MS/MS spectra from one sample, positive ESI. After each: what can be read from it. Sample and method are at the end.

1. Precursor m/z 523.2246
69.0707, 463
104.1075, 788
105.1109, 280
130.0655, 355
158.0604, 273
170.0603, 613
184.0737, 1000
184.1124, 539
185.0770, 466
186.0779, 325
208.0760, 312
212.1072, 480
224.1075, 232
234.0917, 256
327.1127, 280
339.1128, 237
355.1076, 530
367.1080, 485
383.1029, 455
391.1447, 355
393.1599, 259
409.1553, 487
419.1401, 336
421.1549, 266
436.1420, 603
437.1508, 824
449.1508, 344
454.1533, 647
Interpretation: Small ions: 130.0655 C9H8N+, 104.1075 C5H14NO+. No formula scored well. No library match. RT 2489 s.

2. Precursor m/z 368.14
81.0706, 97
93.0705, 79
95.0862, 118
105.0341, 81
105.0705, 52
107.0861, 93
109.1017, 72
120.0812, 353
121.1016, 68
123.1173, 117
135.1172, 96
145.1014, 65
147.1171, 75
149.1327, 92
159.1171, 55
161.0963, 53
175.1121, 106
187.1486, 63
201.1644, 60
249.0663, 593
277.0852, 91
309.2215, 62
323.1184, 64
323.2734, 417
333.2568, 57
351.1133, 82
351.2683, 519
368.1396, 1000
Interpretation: Small ions: 159.1171 C12H15+, 149.1327 C11H17+, 147.1171 C11H15+, 145.1014 C11H13+, 135.1172 C10H15+, 123.1173 C9H15+, 121.1016 C9H13+, 120.0812 C8H10N+, 109.1017 C8H13+, 107.0861 C8H11+, 105.0705 C8H9+, 95.0862 C7H11+, 93.0705 C7H9+. No formula scored well. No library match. RT 2489 s.

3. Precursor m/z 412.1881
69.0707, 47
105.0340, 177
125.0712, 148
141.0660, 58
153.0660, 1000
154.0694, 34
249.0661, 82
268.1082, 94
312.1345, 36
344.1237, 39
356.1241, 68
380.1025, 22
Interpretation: Small ions: 153.0660 C7H9N2O2+, 141.0660 C6H9N2O2+, 125.0712 C6H9N2O+. No formula scored well. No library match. RT 2490 s.

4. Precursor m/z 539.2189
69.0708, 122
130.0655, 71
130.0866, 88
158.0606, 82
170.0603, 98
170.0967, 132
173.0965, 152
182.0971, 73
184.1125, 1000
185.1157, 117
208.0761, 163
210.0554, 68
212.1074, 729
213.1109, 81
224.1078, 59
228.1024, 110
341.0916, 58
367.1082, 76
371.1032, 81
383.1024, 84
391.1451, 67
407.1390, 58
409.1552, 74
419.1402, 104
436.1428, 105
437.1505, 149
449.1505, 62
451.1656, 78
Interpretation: Small ions: 170.0967 C12H12N+, 130.0866 C6H12NO2+, 130.0655 C9H8N+. No formula scored well. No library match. RT 2490 s.

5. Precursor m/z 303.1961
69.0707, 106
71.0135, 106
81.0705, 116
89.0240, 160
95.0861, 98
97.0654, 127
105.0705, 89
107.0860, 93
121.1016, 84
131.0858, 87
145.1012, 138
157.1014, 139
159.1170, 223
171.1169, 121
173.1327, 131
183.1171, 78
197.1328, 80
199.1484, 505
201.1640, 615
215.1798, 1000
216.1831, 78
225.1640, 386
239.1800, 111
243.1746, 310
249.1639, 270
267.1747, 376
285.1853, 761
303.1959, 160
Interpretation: Small ions: 173.1327 C13H17+, 171.1169 C13H15+, 159.1170 C12H15+, 157.1014 C12H13+, 145.1012 C11H13+, 131.0858 C10H11+, 121.1016 C9H13+, 107.0860 C8H11+, 105.0705 C8H9+, 97.0654 C6H9O+, 95.0861 C7H11+, 89.0240 C3H5O3+. No formula scored well. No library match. RT 2491 s.

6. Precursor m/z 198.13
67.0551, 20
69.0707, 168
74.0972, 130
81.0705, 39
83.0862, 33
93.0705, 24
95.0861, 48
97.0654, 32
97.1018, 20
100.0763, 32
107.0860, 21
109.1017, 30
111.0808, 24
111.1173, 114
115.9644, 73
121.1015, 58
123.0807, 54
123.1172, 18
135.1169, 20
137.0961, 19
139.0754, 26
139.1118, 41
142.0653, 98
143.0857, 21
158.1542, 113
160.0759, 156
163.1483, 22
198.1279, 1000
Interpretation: Small ions: 135.1169 C10H15+, 123.1172 C9H15+, 121.1015 C9H13+, 111.1173 C8H15+, 109.1017 C8H13+, 107.0860 C8H11+, 97.1018 C7H13+, 95.0861 C7H11+, 93.0705 C7H9+. No formula scored well. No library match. RT 2492 s.

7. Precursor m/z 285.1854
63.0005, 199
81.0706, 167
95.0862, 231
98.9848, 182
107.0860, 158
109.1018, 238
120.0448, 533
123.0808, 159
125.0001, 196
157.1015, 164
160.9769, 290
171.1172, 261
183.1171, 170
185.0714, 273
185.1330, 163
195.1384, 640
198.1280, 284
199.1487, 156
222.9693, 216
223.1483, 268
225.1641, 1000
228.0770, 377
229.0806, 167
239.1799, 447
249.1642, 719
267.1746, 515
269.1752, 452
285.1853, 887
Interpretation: Small ions: 171.1172 C13H15+, 157.1015 C12H13+, 123.0808 C8H11O+, 109.1018 C8H13+, 107.0860 C8H11+, 95.0862 C7H11+. No formula scored well. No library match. RT 2492 s.

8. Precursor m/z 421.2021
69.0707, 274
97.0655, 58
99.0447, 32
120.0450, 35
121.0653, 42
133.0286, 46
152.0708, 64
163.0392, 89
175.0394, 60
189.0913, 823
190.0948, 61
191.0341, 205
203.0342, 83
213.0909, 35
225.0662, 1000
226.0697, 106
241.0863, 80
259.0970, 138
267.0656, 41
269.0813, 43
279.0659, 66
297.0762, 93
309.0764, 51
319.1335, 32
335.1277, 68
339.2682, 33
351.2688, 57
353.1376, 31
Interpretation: Small ions: 152.0708 C8H10NO2+, 97.0655 C6H9O+. No formula scored well. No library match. RT 2493 s.

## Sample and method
Organism or sample type: Aspergillus terreus
Instrument: Q Exactive
Title: FAC-MS A terreus
